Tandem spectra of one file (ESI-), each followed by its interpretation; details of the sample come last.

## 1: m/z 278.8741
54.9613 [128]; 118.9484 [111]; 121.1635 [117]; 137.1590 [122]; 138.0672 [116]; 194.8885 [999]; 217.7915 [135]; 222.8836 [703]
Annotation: Likely inorganic or metal-containing ion. tR 5.0 min. Collision energy 35.

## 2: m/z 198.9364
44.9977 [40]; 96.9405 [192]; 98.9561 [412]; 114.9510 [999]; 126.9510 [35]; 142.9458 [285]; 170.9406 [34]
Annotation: Likely inorganic or metal-containing ion. tR 5.0 min. Collision energy 35.

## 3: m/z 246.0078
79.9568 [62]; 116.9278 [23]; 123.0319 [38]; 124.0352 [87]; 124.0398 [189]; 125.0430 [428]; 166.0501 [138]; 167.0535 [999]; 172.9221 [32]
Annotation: The ion is C8H8NO6S-. A better scan would help confirm this. Much of the strong signal is not assigned to this ion. tR 5.0 min. Collision energy 35.

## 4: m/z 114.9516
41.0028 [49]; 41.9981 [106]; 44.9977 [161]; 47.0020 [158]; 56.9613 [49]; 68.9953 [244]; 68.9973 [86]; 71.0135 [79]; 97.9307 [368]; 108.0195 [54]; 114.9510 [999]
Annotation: No formula scored well. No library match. tR 5.0 min. Collision energy 35.

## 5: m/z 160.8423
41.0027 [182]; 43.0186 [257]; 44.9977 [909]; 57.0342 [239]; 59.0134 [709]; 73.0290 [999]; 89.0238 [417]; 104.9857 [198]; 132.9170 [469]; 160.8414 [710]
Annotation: No formula scored well. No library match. tR 5.0 min. Collision energy 35.

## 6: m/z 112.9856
44.9977 [564]; 68.9953 [999] (CF3- loss of CO2)
Annotation: Likely Trifluoroacetic acid, O=C(O)C(F)(F)F (C2HF3O2, [M-H]-). Likely class: Carboxylic acids and derivatives. tR 5.0 min. Collision energy 35.
Ranked candidates for C2HF3O2 [M-H]-: Trifluoroacetic acid, O=C(O)C(F)(F)F (0.81); other (0.19)

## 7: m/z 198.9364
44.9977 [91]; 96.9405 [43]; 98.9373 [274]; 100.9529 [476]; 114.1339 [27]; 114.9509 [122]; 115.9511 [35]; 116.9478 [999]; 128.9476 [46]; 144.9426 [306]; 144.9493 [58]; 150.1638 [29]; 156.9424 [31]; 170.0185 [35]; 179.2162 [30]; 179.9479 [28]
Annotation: Likely inorganic or metal-containing ion. tR 5.0 min. Collision energy 35.

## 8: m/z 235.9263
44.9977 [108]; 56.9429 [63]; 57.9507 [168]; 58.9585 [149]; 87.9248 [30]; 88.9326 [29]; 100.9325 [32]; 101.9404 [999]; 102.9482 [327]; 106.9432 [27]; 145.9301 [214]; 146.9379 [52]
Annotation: Likely inorganic or metal-containing ion. tR 5.0 min. Collision energy 35.

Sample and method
Source: Homo sapiens
Mass spectrometer: Thermo Orbitrap Fusion Lumos Tribrid
Sample: material: bone marrow serum; clinical group: leukemia, short-term responder to CD19 CAR T therapy; time: day 28 after CAR T infusion; treatment: CD19 CAR T cell therapy; method: reversed-phase negative; sample source: Bone marrow serum
Data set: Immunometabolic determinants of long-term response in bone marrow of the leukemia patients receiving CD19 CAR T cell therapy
